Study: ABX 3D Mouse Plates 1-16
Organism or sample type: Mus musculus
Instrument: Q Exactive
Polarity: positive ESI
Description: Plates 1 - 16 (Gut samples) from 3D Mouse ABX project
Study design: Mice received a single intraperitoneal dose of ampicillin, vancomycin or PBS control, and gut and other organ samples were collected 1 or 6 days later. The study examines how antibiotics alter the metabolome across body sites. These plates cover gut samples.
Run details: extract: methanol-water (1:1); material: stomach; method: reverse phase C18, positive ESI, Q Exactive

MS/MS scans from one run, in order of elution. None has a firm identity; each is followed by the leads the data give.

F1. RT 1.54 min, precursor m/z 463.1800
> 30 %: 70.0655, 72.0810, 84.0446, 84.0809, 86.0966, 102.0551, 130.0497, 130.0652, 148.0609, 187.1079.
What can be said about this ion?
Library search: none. No formula scored well. By mass alone: 148.0609 C5H10NO4+, 130.0652 C9H8N+, 130.0497 C5H8NO3+, 102.0551 C4H8NO2+, 86.0966 C5H12N+, 84.0809 C5H10N+, 84.0446 C4H6NO+, 72.0810 C4H10N+, 70.0655 C4H8N+. Possible markers: 130.0652 (indole methylene), 86.0966 (leucine or isoleucine immonium), 84.0809 (lysine or pipecolate immonium).

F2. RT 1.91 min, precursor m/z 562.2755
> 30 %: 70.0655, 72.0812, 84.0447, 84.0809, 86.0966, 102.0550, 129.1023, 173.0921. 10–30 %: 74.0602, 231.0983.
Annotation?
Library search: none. Candidate ion formulas, none certain: C28H40N3O9+ 0.38. By mass alone: 173.0921 C7H13N2O3+, 102.0550 C4H8NO2+, 86.0966 C5H12N+, 84.0809 C5H10N+, 84.0447 C4H6NO+, 74.0602 C3H8NO+, 72.0812 C4H10N+, 70.0655 C4H8N+. Possible markers: 86.0966 (leucine or isoleucine immonium), 84.0809 (lysine or pipecolate immonium), 84.0447 (glutamate or glutamine fragment).

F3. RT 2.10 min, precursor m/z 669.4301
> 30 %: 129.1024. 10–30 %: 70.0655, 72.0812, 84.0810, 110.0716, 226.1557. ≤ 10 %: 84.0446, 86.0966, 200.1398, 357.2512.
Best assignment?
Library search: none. Candidate ion formulas, none certain: C31H57N8O8+ 0.13. By mass alone: 110.0716 C5H8N3+, 86.0966 C5H12N+, 84.0810 C5H10N+, 84.0446 C4H6NO+, 72.0812 C4H10N+, 70.0655 C4H8N+. Possible markers: 84.0810 (lysine or pipecolate immonium), 70.0655 (proline immonium).

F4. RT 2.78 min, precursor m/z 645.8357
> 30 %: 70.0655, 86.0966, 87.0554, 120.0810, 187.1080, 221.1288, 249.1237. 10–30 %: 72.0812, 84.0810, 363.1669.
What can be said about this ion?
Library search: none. No formula scored well. By mass alone: 120.0810 C8H10N+, 87.0554 C3H7N2O+, 86.0966 C5H12N+, 84.0810 C5H10N+, 72.0812 C4H10N+, 70.0655 C4H8N+. Possible markers: 120.0810 (phenylalanine immonium), 86.0966 (leucine or isoleucine immonium), 84.0810 (lysine or pipecolate immonium).

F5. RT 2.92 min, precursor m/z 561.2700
> 30 %: 70.0655 [C4H8N+], 72.0812 [C4H10N+], 86.0966 [C5H12N+], 120.0809 [C8H10N+], 129.1024, 159.0919 [C10H11N2+]. 10–30 %: 84.0446 [C4H6NO+], 84.0810 [C5H10N+], 110.0715 [C5H8N3+], 200.1397 [C9H18N3O2+].
Identity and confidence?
Best ion formula, uncertain: C23H41N6O8S+. Another ion of the same compound would help confirm this.

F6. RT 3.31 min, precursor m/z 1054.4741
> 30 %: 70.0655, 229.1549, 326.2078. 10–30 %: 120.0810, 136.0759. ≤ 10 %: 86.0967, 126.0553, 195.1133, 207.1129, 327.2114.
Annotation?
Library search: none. No formula scored well. By mass alone: 136.0759 C8H10NO+, 126.0553 C6H8NO2+, 120.0810 C8H10N+, 86.0967 C5H12N+, 70.0655 C4H8N+. Possible markers: 120.0810 (phenylalanine immonium), 70.0655 (proline immonium).

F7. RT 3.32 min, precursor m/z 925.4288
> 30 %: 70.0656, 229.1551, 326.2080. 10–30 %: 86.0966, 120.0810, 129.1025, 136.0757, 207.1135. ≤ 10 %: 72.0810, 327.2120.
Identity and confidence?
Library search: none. No formula scored well. By mass alone: 136.0757 C8H10NO+, 120.0810 C8H10N+, 86.0966 C5H12N+, 72.0810 C4H10N+, 70.0656 C4H8N+. Possible markers: 120.0810 (phenylalanine immonium), 86.0966 (leucine or isoleucine immonium), 70.0656 (proline immonium).

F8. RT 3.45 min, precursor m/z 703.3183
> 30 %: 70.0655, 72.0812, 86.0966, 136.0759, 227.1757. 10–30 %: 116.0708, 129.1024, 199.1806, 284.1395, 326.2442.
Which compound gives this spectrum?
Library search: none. Candidate ion formulas, none certain: C34H47N4O12+ 0.14. By mass alone: 136.0759 C8H10NO+, 116.0708 C5H10NO2+, 86.0966 C5H12N+, 72.0812 C4H10N+, 70.0655 C4H8N+. Possible markers: 136.0759 (tyrosine immonium), 86.0966 (leucine or isoleucine immonium), 70.0655 (proline immonium).

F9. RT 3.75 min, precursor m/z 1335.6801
> 30 %: 70.0656 [C4H8N+], 223.1079 [C11H15N2O3+]. 10–30 %: 86.0968 [C5H12N+], 136.0761 [C8H10NO+], 185.0929 [C8H13N2O3+], 213.0878, 251.1032 [C12H15N2O4+], 270.1087, 287.1346, 398.1685.
Best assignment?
Best ion formula, uncertain: C62H96N12NaO19+.
Possible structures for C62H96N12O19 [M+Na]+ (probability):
  Portoamide C, CC=C1NC(=O)C(CO)NC(=O)C(C(C)CC)NC(=O)C2CCCN2C(=O)C2CCCN2C(=O)CNC(=O)C(CCC(N)=O)NC(=O)C(O)C(CC(O)CC(O)C(O)CC(C)C)NC(=O)C2CCCN2C(=O)C(CCc2ccc(OC)cc2)NC(=O)C(C(C)O)NC1=O, p=29%
  not listed, p=71%

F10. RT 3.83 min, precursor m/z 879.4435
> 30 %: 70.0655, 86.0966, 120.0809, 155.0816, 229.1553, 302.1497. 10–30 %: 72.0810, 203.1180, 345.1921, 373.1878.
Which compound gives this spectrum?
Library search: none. No formula scored well. By mass alone: 155.0816 C7H11N2O2+, 120.0809 C8H10N+, 86.0966 C5H12N+, 72.0810 C4H10N+, 70.0655 C4H8N+. Possible markers: 120.0809 (phenylalanine immonium), 86.0966 (leucine or isoleucine immonium), 70.0655 (proline immonium).

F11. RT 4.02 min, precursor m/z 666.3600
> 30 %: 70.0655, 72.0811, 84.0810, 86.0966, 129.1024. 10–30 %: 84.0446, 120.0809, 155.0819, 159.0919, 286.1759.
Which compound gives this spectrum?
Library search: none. Candidate ion formulas, none certain: C33H52N3O11+ 0.19. By mass alone: 159.0919 C10H11N2+, 155.0819 C7H11N2O2+, 120.0809 C8H10N+, 86.0966 C5H12N+, 84.0810 C5H10N+, 84.0446 C4H6NO+, 72.0811 C4H10N+, 70.0655 C4H8N+. Possible markers: 120.0809 (phenylalanine immonium), 86.0966 (leucine or isoleucine immonium), 84.0810 (lysine or pipecolate immonium).

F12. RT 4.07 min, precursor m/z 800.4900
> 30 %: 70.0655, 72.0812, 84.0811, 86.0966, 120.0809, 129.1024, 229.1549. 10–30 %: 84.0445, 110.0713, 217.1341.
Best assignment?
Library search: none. No formula scored well. By mass alone: 120.0809 C8H10N+, 110.0713 C5H8N3+, 86.0966 C5H12N+, 84.0811 C5H10N+, 84.0445 C4H6NO+, 72.0812 C4H10N+, 70.0655 C4H8N+. Possible markers: 120.0809 (phenylalanine immonium), 110.0713 (histidine immonium), 86.0966 (leucine or isoleucine immonium).

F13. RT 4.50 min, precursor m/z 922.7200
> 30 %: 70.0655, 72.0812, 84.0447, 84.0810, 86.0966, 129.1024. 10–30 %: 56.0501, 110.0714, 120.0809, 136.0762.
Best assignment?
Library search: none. No formula scored well. By mass alone: 136.0762 C8H10NO+, 120.0809 C8H10N+, 110.0714 C5H8N3+, 86.0966 C5H12N+, 84.0810 C5H10N+, 84.0447 C4H6NO+, 72.0812 C4H10N+, 70.0655 C4H8N+, 56.0501 C3H6N+. Possible markers: 136.0762 (tyrosine immonium), 120.0809 (phenylalanine immonium), 110.0714 (histidine immonium).

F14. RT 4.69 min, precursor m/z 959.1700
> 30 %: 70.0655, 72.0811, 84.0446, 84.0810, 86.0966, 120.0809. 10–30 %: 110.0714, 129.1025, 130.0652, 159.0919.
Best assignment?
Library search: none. No formula scored well. By mass alone: 159.0919 C10H11N2+, 130.0652 C9H8N+, 120.0809 C8H10N+, 110.0714 C5H8N3+, 86.0966 C5H12N+, 84.0810 C5H10N+, 84.0446 C4H6NO+, 72.0811 C4H10N+, 70.0655 C4H8N+. Possible markers: 159.0919 (tryptophan immonium), 130.0652 (indole methylene), 120.0809 (phenylalanine immonium).

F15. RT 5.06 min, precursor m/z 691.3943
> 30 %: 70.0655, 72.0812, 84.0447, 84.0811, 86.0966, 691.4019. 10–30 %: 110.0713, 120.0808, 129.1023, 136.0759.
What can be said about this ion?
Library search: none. No formula scored well. By mass alone: 136.0759 C8H10NO+, 120.0808 C8H10N+, 110.0713 C5H8N3+, 86.0966 C5H12N+, 84.0811 C5H10N+, 84.0447 C4H6NO+, 72.0812 C4H10N+, 70.0655 C4H8N+. Possible markers: 120.0808 (phenylalanine immonium), 86.0966 (leucine or isoleucine immonium), 84.0811 (lysine or pipecolate immonium).

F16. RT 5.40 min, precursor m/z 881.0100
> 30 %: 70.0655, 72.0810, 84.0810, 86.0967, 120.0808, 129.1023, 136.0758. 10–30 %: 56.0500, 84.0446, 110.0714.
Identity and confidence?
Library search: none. No formula scored well. By mass alone: 136.0758 C8H10NO+, 120.0808 C8H10N+, 110.0714 C5H8N3+, 86.0967 C5H12N+, 84.0810 C5H10N+, 84.0446 C4H6NO+, 72.0810 C4H10N+, 70.0655 C4H8N+, 56.0500 C3H6N+. Possible markers: 136.0758 (tyrosine immonium), 120.0808 (phenylalanine immonium), 110.0714 (histidine immonium).

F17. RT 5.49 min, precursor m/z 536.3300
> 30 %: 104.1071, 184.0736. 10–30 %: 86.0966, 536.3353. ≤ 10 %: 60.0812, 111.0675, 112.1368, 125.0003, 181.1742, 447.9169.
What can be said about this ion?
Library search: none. No formula scored well. By mass alone: 104.1071 C5H14NO+, 86.0966 C5H12N+. Possible markers: 104.1071 (choline).

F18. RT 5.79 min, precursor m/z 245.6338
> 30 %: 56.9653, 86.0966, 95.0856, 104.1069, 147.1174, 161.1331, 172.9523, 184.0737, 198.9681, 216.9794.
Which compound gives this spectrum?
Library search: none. No formula scored well.

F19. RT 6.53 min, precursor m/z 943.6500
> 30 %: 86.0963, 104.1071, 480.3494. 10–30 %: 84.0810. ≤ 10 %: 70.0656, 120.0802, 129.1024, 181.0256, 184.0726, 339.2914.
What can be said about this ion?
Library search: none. No formula scored well. By mass alone: 104.1071 C5H14NO+, 86.0963 C5H12N+, 84.0810 C5H10N+, 70.0656 C4H8N+. Possible markers: 104.1071 (choline).

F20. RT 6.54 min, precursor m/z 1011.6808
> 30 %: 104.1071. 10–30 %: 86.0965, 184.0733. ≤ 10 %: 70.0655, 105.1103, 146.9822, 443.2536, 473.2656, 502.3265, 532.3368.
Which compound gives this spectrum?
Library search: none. No formula scored well. By mass alone: 104.1071 C5H14NO+, 86.0965 C5H12N+. Possible markers: 104.1071 (choline).

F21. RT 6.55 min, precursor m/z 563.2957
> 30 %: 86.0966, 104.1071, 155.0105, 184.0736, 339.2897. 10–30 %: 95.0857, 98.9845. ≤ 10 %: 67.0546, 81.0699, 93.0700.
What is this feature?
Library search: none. No formula scored well. By mass alone: 104.1071 C5H14NO+, 95.0857 C7H11+, 93.0700 C7H9+, 86.0966 C5H12N+, 81.0699 C6H9+, 67.0546 C5H7+. Possible markers: 104.1071 (choline).

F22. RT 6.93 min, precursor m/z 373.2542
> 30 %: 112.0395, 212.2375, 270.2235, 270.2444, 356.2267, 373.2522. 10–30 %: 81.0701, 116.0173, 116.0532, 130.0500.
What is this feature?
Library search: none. No formula scored well. By mass alone: 130.0500 C5H8NO3+, 112.0395 C5H6NO2+, 81.0701 C6H9+.

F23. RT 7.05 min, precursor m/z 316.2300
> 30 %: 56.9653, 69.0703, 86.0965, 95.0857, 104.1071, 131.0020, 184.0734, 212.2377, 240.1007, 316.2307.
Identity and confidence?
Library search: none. No formula scored well. By mass alone: 104.1071 C5H14NO+, 95.0857 C7H11+, 86.0965 C5H12N+, 69.0703 C5H9+. Possible markers: 104.1071 (choline).

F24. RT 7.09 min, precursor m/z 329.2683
> 30 %: 57.0703 [C4H9+], 67.0546 [C5H7+], 69.0702 [C5H9+], 71.0858 [C5H11+], 81.0699 [C6H9+], 83.0859 [C6H11+], 95.0857 [C7H11+], 121.1014 [C9H13+], 135.1167 [C10H15+ (loss of C9H22O4)], 171.0141.
Annotation?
C19H37O4+; most likely C19H36O4 as [M+H]+. No structure assigned. Likely class: Glycerolipids.

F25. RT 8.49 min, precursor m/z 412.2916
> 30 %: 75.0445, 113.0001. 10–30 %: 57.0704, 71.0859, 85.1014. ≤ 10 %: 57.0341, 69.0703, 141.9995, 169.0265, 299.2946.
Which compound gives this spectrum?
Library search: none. No formula scored well. By mass alone: 85.1014 C6H13+, 75.0445 C3H7O2+, 71.0859 C5H11+, 57.0704 C4H9+.
